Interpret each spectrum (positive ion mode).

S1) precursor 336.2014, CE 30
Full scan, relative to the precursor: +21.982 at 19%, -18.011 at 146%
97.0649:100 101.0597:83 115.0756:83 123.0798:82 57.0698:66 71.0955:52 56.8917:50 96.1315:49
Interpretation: Likely formula C15H26O7 ([M+NH4]+, ion C15H30NO7+). RT = 199 s.
Peak formulas, by exact mass: m/z 57.0698 C4H9+ | m/z 97.0649 C6H9O+ | m/z 101.0597 C5H9O2+ | m/z 115.0756 C6H11O2+ | m/z 123.0798 C8H11O+

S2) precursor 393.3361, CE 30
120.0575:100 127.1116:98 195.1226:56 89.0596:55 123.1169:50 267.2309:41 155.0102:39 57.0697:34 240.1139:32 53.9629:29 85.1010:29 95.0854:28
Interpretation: Tentative composition C25H45O3+. This scan alone may not settle the call. The spectrum may be mixed. RT = 199 s.
Peak formulas, by exact mass: m/z 57.0697 C4H9+ | m/z 85.1010 C6H13+ | m/z 95.0854 C7H11+ | m/z 120.0575 C8H8O+• | m/z 123.1169 C9H15+ | m/z 127.1116 C8H15O+ | m/z 267.2309 C17H31O2+

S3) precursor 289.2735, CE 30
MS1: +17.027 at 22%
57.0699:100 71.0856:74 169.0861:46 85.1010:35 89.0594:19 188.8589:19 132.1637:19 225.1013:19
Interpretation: Likely formula C17H36O3 ([M+H]+, ion C17H37O3+). RT = 199 s.
Peak formulas, by exact mass: m/z 57.0699 C4H9+ | m/z 71.0856 C5H11+ | m/z 85.1010 C6H13+

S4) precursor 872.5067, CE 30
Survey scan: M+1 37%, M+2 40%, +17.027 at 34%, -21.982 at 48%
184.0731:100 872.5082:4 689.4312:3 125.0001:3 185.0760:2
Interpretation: Tentative composition C46H76NNaO11P+. Another ion of the same compound would help confirm this. RT = 200 s

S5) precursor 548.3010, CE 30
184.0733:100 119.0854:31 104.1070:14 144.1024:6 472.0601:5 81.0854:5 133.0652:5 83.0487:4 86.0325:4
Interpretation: Low-mass fragments fit 119.0854 C9H11+, 104.1070 C5H14NO+. The spectrum may be mixed. RT = 200 s

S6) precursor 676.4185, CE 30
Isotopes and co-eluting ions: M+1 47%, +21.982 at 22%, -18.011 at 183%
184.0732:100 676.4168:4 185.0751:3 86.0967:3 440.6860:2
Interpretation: Likely the lipid PC 26:3;O2 (C34H62NO10P, [M+H]+). RT = 200 s.
Peak formulas, by exact mass: m/z 184.0732 C5H15NO4P+ | m/z 676.4168 C34H63NO10P+ (precursor)

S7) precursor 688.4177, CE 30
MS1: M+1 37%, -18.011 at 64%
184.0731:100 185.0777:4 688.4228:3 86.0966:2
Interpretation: Likely formula C35H62NO10P ([M+H]+, ion C35H63NO10P+). RT = 201 s.
Peak formulas, by exact mass: m/z 184.0731 C5H15NO4P+ | m/z 688.4228 C35H63NO10P+ (precursor)

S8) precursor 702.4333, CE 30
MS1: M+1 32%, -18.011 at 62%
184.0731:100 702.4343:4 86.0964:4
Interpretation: A weak lead: PS 30:3, C36H64NO10P, [M+H]+. RT = 201 s.
Peak formulas, by exact mass: m/z 184.0731 C5H15NO4P+ | m/z 702.4343 C36H65NO10P+ (precursor)

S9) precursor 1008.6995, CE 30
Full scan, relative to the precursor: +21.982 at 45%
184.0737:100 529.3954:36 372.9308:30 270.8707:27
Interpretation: Likely the lipid LPC 16:0 (C24H50NO7P, [2M+NH4]+). Another ion of the same compound would help confirm this. RT = 201 s.
Peak formulas, by exact mass: m/z 184.0737 C5H15NO4P+

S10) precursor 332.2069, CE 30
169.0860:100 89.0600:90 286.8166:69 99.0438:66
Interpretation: Tentative composition C16H30NO6+. This scan alone may not settle the call. The spectrum may be mixed. RT = 201 s.
Peak formulas, by exact mass: m/z 89.0600 C4H9O2+ | m/z 99.0438 C5H7O2+ | m/z 169.0860 C9H13O3+

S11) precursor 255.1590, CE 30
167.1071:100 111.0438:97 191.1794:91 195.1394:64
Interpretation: Tentative composition C14H23O4+. This scan alone may not settle the call. The spectrum may be mixed. RT = 201 s.
Peak formulas, by exact mass: m/z 111.0438 C6H7O2+ | m/z 167.1071 C10H15O2+ (loss of C4H8O2)

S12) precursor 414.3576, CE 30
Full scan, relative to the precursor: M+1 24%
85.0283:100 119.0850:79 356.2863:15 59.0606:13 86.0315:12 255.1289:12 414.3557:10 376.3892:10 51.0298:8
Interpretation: Composition C24H48NO4+; not identified further. This scan alone may not settle the call. RT = 201 s.
Peak formulas, by exact mass: m/z 85.0283 C4H5O2+ | m/z 119.0850 C9H11+ | m/z 414.3557 C24H48NO4+ (precursor)

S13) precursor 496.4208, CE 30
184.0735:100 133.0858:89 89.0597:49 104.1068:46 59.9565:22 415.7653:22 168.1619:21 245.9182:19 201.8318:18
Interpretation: Low-mass fragments fit 133.0858 C6H13O3+, 104.1068 C5H14NO+, 89.0597 C4H9O2+. Often a marker: 133.0858 (polyethylene glycol unit), 104.1068 (choline), 89.0597 (polyethylene glycol unit); isomers are possible. The spectrum may be mixed. RT = 201 s

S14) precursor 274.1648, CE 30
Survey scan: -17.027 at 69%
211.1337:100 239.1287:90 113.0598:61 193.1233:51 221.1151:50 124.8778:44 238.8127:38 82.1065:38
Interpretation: Composition C13H24NO5+; not identified further. This scan alone may not settle the call. RT = 201 s

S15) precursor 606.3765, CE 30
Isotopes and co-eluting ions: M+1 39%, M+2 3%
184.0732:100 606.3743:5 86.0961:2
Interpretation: A weak lead: PC 22:2;O, C30H56NO9P, [M+H]+. RT = 202 s.
Peak formulas, by exact mass: m/z 184.0732 C5H15NO4P+ | m/z 606.3743 C30H57NO9P+ (precursor)

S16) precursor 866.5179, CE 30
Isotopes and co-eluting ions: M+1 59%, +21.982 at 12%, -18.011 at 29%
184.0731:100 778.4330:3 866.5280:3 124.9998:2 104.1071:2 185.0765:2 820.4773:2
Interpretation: Tentative composition C46H77NO12P+. RT = 202 s.
Peak formulas, by exact mass: m/z 184.0731 C5H15NO4P+
Ranked candidates for C46H76NO12P [M+H]+: CCC=CCC(O)C=CC=CC=CC=CC(O)C(O)CCCC(=O)OCC(COP(=O)([O-])OCC[N+](C)(C)C)OC(=O)CCCCCCCCc1oc(CCC)c(C)c1C, p=0.22 | CCC=CCC(O)C=CC=CC=CC=CC(O)C(O)CCCC(=O)OC(COC(=O)CCCCCCCCc1oc(CCC)c(C)c1C)COP(=O)([O-])OCC[N+](C)(C)C, p=0.20 | none of these, p=0.58

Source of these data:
Organism: Caenorhabditis elegans
Mass spectrometer: Thermo Orbitrap ID-X Tribrid
Study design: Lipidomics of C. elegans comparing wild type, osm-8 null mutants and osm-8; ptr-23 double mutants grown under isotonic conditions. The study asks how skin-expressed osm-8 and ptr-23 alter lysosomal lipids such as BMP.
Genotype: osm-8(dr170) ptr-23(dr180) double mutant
Material: whole worms (day 1 adults)
Method: positive mode lipidomics, C18
Time: day 1 adult
Medium: NGM plates with OP50, 51 mM NaCl
Data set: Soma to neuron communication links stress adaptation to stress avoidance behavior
